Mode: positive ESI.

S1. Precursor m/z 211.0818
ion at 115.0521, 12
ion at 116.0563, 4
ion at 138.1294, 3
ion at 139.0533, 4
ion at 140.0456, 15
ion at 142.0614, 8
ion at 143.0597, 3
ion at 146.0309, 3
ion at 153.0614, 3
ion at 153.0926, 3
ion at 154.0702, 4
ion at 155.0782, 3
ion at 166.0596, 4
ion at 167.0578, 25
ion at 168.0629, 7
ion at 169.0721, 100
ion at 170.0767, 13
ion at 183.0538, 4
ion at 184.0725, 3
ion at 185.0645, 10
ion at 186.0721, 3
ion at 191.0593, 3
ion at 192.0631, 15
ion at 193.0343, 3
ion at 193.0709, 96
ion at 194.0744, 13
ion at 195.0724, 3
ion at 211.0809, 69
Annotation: Neutral losses: H2O to 193.0709. Candidate ion formulas, none certain: C8H11N4O3+ (55% of fragment height). Top candidate: [M+H]+ of C8H10N4O3. Under C8H11N4O3+: fragments: 193.0709 C8H9N4O2+, 169.0721 C6H9N4O2+, 142.0614 C5H8N3O2+, 140.0456 C5H6N3O2+. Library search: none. RT = 286 s

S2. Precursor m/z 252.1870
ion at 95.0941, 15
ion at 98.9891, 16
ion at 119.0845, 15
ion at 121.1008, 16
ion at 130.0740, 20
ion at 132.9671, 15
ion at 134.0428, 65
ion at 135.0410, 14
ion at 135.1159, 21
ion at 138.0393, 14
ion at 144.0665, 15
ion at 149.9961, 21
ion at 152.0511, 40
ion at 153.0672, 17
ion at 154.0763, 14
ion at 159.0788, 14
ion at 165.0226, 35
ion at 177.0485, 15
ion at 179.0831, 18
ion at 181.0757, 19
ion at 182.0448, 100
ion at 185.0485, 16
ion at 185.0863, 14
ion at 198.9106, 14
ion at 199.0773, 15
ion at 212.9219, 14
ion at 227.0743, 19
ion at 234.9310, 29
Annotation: Formula: undetermined. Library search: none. RT = 282 s

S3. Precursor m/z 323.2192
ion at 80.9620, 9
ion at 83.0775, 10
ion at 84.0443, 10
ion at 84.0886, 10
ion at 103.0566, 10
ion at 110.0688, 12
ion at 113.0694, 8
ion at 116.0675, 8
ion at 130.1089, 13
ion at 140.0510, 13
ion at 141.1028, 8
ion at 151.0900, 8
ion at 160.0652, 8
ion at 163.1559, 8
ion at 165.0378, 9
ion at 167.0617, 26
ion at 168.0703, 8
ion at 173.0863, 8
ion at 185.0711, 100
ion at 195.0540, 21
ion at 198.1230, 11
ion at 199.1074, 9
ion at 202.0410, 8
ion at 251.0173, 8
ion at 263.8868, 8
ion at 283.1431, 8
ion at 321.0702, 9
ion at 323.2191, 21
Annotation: Small ions: 163.1559 C6H19N4O+, 84.0443 C4H6NO+. Formula: undetermined. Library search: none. RT = 297 s

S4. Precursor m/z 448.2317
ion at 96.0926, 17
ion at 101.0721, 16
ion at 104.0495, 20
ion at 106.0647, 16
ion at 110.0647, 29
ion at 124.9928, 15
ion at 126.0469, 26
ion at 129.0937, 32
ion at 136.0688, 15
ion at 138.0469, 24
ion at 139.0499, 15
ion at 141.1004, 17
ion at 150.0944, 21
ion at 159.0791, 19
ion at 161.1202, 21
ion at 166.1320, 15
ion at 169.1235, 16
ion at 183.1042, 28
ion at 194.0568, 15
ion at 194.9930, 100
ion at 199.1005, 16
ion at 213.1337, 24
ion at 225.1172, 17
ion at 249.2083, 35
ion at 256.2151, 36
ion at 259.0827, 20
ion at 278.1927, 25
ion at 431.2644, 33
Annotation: Small ions: 139.0499 C6H7N2O2+, 106.0647 C7H8N+, 104.0495 C7H6N+. Formula: undetermined. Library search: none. RT = 293 s

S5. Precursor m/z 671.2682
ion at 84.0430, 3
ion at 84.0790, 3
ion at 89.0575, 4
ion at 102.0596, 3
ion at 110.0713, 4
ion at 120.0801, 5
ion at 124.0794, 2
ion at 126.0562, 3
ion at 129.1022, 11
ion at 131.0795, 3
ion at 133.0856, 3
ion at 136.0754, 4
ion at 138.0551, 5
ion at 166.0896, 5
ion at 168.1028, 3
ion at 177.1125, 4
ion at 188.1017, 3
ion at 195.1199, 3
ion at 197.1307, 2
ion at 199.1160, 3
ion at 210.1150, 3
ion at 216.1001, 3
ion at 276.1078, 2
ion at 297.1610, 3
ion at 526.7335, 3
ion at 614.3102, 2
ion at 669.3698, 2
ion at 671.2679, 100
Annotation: Small ions: 138.0551 C7H8NO2+, 129.1022 C6H13N2O+, 120.0801 C8H10N+. Often a marker: 120.0801 (phenylalanine immonium); isomers are possible. Formula: undetermined. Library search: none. RT = 298 s

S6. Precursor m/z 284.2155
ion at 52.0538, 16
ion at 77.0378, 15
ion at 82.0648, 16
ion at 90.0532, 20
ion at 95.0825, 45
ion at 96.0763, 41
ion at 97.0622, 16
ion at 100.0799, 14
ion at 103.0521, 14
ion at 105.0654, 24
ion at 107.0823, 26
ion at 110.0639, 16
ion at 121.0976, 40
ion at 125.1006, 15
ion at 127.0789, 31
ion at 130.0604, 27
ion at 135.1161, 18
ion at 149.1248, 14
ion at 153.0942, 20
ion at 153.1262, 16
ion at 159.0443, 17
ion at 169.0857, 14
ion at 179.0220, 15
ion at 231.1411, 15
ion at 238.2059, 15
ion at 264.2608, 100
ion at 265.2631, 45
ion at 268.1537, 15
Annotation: Small ions: 135.1161 C10H15+, 82.0648 C5H8N+, 77.0378 C6H5+. Formula: undetermined. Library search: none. RT = 282 s

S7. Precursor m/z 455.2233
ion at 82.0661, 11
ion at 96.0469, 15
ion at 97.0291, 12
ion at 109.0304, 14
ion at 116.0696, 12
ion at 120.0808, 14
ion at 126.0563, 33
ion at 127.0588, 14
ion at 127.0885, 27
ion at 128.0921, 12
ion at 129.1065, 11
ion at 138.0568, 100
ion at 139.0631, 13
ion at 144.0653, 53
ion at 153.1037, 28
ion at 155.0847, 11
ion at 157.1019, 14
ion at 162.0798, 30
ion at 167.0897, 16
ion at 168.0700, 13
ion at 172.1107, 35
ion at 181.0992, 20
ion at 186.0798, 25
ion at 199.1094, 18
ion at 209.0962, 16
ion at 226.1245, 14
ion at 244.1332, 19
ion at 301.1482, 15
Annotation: Small ions: 155.0847 C12H11+, 144.0653 C6H10NO3+, 120.0808 C8H10N+, 116.0696 C5H10NO2+, 97.0291 C5H5O2+. Formula: undetermined. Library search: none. RT = 280 s

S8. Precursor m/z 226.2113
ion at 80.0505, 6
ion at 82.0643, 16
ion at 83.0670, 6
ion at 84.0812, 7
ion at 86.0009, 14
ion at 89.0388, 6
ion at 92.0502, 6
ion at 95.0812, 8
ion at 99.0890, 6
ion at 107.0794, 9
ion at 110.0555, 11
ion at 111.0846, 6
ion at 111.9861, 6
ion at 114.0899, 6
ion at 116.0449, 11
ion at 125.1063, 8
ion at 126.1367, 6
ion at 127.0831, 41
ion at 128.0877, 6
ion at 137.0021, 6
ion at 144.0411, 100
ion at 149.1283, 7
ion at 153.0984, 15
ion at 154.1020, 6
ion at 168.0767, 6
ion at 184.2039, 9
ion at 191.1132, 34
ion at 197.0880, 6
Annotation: Formula: undetermined. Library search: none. RT = 294 s

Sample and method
The study covers: Staphylococcus aureus, Staphylococcus haemolyticus, Acinetobacter pittii, Pantoea conspicua
Instrument: maXis
Material: bacterial isolate extract
Extract: 50% methanol
Method: C18 reversed phase, positive mode, maXis Impact
Data set: Metabolome vs Metagenome Project
Tags: Bacteria, ISS
MassIVE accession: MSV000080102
